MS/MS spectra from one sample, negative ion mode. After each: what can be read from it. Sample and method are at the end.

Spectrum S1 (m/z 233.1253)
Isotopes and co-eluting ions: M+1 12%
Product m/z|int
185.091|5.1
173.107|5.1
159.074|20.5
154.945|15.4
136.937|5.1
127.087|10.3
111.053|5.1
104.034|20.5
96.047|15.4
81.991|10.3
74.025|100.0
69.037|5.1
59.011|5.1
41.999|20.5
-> Low-mass fragments fit 96.047 C5H6NO-, 74.025 C2H4NO2-. Formula candidates: C8H17N4O4- (score 0.23, explains 59%). RT 289 s.

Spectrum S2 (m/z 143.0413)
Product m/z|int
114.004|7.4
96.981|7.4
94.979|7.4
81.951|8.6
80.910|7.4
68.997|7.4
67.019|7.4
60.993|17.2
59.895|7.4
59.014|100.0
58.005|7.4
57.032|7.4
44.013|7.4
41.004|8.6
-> No confident match or formula. RT 291 s.

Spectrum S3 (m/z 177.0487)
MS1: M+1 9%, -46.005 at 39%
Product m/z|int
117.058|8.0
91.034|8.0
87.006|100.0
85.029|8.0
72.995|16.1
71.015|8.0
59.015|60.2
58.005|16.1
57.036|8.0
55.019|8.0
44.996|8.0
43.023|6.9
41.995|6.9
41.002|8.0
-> Unassigned. RT 291 s.

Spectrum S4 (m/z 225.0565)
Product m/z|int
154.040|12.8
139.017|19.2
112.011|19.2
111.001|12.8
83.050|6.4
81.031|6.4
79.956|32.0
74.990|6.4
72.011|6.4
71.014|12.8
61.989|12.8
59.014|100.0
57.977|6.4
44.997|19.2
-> Low-mass fragments fit 72.011 C2H2NO2-, 71.014 C3H3O2-, 59.014 C2H3O2-. RT 291 s.

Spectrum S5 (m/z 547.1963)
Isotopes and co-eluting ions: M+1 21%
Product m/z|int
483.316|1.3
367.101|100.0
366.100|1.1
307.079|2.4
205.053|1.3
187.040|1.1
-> Formula candidates: C31H31O9- (score 0.27, explains 93%). RT 291 s.

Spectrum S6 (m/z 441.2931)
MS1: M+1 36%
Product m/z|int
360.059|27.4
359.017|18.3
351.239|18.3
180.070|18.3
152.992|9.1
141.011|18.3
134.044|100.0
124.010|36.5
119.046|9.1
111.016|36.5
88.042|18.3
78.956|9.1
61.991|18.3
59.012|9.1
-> Low-mass fragments fit 88.042 C3H6NO2-. RT 293 s.

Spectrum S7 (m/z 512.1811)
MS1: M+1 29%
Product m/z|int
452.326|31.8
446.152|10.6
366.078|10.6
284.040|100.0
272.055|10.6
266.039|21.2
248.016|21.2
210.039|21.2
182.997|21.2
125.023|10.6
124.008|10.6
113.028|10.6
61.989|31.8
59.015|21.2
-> Low-mass fragments fit 59.015 C2H3O2-. RT 293 s.

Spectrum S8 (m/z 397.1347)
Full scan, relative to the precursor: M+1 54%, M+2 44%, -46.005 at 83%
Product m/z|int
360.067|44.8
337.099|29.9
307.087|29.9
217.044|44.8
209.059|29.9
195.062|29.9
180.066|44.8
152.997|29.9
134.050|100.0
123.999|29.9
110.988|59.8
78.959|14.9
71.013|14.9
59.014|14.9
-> Low-mass fragments fit 71.013 C3H3O2-, 59.014 C2H3O2-. RT 293 s.

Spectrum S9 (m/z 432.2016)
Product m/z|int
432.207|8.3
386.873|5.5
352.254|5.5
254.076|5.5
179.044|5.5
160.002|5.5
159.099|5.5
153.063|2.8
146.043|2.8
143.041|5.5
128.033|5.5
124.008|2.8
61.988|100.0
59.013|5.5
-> Ion formula probably C23H30NO7-. RT 293 s.

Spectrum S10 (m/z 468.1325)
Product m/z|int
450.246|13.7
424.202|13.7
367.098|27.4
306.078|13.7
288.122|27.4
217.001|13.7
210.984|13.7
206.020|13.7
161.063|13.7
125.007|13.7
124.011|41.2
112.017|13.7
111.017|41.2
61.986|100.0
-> Not annotated. RT 293 s.

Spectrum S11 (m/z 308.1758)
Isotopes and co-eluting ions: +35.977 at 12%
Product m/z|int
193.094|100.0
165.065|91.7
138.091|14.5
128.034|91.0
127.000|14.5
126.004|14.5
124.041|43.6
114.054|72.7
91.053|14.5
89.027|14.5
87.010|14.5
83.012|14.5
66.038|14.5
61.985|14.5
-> Low-mass fragments fit 87.010 C3H3O3-. RT 294 s.

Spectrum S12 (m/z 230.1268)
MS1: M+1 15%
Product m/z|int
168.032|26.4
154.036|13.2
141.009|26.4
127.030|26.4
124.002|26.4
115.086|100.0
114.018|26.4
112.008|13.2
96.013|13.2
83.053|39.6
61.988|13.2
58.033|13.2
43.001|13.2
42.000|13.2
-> Unassigned. RT 295 s.

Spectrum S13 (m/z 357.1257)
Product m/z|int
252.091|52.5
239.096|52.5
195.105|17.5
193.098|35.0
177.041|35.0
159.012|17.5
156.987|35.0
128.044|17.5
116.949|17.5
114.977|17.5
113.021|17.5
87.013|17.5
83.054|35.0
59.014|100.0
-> Low-mass fragments fit 59.014 C2H3O2-. The spectrum may be mixed. RT 295 s.

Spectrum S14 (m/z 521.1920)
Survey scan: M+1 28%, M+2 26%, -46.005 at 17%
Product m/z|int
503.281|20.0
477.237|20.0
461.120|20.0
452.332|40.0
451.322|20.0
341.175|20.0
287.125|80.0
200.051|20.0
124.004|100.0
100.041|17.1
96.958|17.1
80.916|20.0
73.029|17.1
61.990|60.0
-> Low-mass fragments fit 73.029 C3H5O2-. RT 295 s.

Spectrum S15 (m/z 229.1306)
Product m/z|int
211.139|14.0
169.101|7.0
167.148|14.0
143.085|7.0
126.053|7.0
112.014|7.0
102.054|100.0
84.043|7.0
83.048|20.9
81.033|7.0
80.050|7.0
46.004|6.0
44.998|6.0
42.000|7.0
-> Not annotated. RT 295 s.

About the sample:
Source: Haliotis discus hannai
MS platform: ABI Sciex 5600 TripleTOF
Sample metadata: method: negative ion mode, HILIC; material: hepatopancreas; treatment: 31 °C acute heat for 3 hours; acclimation: 30 °C for 62 days; heat exposure: group H exposure to 31°C for 3hours; chromatography: HILIC; Acquity UPLC BEH Amide (100 x 2.1mm, 1.7µm)
Project: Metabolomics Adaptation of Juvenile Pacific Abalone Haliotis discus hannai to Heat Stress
